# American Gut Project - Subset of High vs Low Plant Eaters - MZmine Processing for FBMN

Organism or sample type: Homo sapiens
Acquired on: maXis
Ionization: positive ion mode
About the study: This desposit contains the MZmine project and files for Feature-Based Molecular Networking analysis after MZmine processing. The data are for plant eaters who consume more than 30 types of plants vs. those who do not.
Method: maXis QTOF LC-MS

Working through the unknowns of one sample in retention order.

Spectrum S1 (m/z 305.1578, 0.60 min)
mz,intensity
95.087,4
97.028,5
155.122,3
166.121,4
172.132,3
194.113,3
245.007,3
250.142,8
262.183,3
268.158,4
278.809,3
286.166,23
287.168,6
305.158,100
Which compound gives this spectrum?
Best ion formula, uncertain: C12H26NaO7+. This ion alone may not settle the call.

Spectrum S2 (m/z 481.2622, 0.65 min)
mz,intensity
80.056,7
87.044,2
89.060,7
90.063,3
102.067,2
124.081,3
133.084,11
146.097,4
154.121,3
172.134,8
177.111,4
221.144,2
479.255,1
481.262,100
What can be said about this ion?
Ion formula C20H42NaO11+; adduct and structure open. This ion alone may not settle the call.

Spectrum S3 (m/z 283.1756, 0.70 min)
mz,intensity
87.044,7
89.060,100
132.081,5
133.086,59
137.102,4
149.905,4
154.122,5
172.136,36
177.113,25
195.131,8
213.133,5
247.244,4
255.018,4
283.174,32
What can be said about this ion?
[M+H]+ of C12H26O7; best candidate, uncertain: Hexaethylene glycol, OCCOCCOCCOCCOCCOCCO. (p = 0.58).
Fragment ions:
  87.044 C4H7O2+ loss of C8H20O5
  89.060 C4H9O2+ loss of C8H18O5
  133.086 C6H13O3+ loss of C6H14O4
  283.174 precursor
Structure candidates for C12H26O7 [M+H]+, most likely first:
  Hexaethylene glycol, OCCOCCOCCOCCOCCOCCO (0.58)
  none of these (0.42)

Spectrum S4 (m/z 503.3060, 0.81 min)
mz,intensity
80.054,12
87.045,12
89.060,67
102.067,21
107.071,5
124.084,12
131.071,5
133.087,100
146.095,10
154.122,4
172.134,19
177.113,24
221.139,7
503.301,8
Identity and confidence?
Ion formula C22H47O12+; adduct and structure open. This scan alone may not settle the call.

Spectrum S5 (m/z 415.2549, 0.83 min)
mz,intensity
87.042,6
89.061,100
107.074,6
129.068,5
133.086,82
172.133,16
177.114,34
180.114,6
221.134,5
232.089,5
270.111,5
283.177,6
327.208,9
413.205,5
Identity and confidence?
Ion formula C18H39O10+; adduct and structure open. This scan alone may not settle the call.

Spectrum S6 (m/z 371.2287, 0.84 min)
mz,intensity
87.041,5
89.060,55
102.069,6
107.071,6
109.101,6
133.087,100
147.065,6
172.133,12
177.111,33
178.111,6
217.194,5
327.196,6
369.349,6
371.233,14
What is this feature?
Best ion formula, uncertain: C16H35O9+. This scan alone may not settle the call.

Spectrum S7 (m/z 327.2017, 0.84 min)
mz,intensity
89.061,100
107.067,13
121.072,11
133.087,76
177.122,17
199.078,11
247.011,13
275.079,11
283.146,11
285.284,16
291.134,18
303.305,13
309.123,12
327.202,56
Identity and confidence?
Best ion formula, uncertain: C14H31O8+.

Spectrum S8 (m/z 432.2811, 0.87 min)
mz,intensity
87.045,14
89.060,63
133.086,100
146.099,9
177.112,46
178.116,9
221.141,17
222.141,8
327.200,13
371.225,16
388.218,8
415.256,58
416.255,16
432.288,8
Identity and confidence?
[M+NH4]+ of C18H38O10, probably Nonaethylene glycol, OCCOCCOCCOCCOCCOCCOCCOCCOCCO. (p = 0.81).
Fragment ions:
  89.060 C4H9O2+ (piece *CCOCCO)
  133.086 C6H13O3+ (piece *CCOCCOCCO)
  177.112 C8H17O4+ (piece *CCOCCOCCOCCO)
  221.141 C13H19NO2+•
  327.200 C14H31O8+ (piece *OCCOCCOCCOCCOCCOCCOCCO)
  371.225 C16H35O9+ (piece *OCCOCCOCCOCCOCCOCCOCCOCCO)
  388.218 C15H34NO10+ loss of C3H8
Structure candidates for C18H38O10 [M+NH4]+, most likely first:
  Nonaethylene glycol, OCCOCCOCCOCCOCCOCCOCCOCCOCCO (0.81)
  none of these (0.19)

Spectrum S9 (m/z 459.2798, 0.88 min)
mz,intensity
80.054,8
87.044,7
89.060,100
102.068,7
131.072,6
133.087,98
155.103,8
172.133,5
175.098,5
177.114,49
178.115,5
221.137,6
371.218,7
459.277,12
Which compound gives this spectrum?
Ion formula C20H43O11+; adduct and structure open. This scan alone may not settle the call.

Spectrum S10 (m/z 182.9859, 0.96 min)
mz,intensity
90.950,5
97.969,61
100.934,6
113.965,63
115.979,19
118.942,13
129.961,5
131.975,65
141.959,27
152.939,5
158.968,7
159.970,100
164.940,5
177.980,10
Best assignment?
Reads as inorganic or metal-containing ion. (p = 0.80)

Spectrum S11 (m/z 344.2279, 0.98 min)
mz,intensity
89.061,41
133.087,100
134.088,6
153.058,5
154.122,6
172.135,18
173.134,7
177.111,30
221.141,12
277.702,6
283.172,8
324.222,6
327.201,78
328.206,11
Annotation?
Best ion formula, uncertain: C14H34NO8+. This scan alone may not settle the call. (p = 0.87).
Fragment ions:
  154.122 C9H16NO+ loss of C5H18O7
  177.111 C8H17O4+ loss of C6H17NO4
  327.201 C14H31O8+ loss of NH3

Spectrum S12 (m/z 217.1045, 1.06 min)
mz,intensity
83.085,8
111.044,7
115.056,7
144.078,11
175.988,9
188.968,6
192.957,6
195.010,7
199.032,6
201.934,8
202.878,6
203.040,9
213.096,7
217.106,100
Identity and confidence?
Best ion formula, uncertain: C9H14N4NaO+. This scan alone may not settle the call.

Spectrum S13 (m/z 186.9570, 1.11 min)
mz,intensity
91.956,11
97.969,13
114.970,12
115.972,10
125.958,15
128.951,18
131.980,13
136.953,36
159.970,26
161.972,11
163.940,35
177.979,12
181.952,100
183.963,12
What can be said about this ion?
Reads as inorganic or metal-containing ion. (p = 0.65)

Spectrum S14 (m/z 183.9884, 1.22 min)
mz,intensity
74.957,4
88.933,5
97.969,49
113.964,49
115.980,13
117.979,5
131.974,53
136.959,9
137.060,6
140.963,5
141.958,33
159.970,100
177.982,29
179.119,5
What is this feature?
Reads as inorganic or metal-containing ion. (p = 0.80)

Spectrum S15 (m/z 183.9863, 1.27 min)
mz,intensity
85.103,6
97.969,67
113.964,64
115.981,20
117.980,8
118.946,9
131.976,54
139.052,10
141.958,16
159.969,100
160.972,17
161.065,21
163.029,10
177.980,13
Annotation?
Reads as inorganic or metal-containing ion. (p = 0.80)

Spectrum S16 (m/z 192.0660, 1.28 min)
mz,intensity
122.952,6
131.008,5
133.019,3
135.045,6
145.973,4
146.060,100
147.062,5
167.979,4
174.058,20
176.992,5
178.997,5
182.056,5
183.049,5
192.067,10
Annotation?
Ion C10H10NO3+, likely [M+H]+ of C10H9NO3; structure open. This scan alone may not settle the call. (p = 0.79).
Fragment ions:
  135.045 C8H7O2+ loss of C2H3NO
  146.060 C9H8NO+ loss of CH2O2
  192.067 precursor
Structure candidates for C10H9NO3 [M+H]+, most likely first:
  (2-oxo-2,3-dihydro-1H-indol-3-yl)acetic acid, O=C(O)CC1C(O)=Nc2ccccc21 (0.15)
  2-oxo-1,2,3,4-tetrahydroquinoline-4-carboxylic acid, O=C(O)C1CC(O)=Nc2ccccc21 (0.04)
  none of these (0.81)

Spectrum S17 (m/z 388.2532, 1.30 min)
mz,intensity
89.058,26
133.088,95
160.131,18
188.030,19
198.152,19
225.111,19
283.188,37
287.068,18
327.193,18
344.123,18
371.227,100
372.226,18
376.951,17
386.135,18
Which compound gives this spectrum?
Best ion formula, uncertain: C16H38NO9+.

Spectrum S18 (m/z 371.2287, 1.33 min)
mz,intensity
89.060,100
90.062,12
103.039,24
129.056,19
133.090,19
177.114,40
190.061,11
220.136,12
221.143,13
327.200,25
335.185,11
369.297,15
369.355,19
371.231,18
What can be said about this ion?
Ion formula C16H35O9+; adduct and structure open. This scan alone may not settle the call.

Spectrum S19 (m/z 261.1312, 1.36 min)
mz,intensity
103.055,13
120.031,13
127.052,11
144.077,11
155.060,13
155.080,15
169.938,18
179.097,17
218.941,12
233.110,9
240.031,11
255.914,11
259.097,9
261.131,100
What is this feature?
Best ion formula, uncertain: C10H22NaO6+. This ion alone may not settle the call.

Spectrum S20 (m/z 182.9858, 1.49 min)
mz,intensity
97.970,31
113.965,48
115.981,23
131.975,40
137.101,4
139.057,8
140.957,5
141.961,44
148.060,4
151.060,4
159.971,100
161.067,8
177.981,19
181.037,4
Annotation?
Reads as inorganic or metal-containing ion. (p = 0.80)

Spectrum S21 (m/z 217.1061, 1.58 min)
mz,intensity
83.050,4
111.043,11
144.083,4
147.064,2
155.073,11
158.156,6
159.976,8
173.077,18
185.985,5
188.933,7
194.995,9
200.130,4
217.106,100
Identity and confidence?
Best ion formula, uncertain: C9H14N4NaO+.

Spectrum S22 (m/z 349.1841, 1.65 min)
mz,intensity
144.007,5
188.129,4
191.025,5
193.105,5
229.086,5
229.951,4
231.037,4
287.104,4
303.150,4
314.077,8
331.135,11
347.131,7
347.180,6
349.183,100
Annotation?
Best ion formula, uncertain: C14H30NaO8+. This ion alone may not settle the call.

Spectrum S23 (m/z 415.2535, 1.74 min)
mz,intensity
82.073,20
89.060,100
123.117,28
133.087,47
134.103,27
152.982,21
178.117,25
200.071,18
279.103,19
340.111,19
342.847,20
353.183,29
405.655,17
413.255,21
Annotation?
[M+H]+ of C18H38O10; best candidate, uncertain: Nonaethylene glycol, OCCOCCOCCOCCOCCOCCOCCOCCOCCO. Much of the strong signal is not assigned to this ion.

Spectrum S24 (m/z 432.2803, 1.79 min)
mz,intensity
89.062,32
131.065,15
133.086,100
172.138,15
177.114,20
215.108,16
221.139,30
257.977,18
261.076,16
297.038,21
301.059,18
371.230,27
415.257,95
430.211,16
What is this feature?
Best ion formula, uncertain: C18H42NO10+. This ion alone may not settle the call.

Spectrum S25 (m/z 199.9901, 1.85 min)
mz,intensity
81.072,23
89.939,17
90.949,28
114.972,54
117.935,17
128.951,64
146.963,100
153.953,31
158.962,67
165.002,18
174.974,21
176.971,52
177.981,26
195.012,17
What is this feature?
Reads as inorganic or metal-containing ion. (p = 0.80)

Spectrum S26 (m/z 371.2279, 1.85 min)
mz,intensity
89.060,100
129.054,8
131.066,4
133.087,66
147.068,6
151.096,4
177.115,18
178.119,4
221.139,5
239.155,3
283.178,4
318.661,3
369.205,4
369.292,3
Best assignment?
Best ion formula, uncertain: C16H35O9+. This scan alone may not settle the call. (p = 0.81).
Fragment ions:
  89.060 C4H9O2+
  129.054 C6H9O3+
  151.096 C6H15O4+
  221.139 C10H21O5+ loss of C6H14O4

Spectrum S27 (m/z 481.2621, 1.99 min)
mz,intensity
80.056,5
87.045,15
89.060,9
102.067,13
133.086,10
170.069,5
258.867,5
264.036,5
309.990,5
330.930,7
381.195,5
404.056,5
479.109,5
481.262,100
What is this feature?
Best ion formula, uncertain: C20H42NaO11+. This ion alone may not settle the call.

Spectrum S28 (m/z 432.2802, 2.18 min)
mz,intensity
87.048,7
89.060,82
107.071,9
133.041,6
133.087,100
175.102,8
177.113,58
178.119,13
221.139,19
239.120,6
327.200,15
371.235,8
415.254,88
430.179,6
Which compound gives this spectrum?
Ion formula C18H42NO10+; adduct and structure open. This ion alone may not settle the call. (p = 0.97).
Fragment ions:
  89.060 C4H9O2+
  221.139 C10H21O5+
  327.200 C14H31O8+ loss of C4H11NO2
  415.254 C18H39O10+ loss of NH3

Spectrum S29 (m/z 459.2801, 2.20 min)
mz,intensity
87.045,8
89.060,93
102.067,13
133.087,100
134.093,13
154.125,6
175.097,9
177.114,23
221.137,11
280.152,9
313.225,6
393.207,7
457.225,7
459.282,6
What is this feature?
Ion formula C20H43O11+; adduct and structure open.
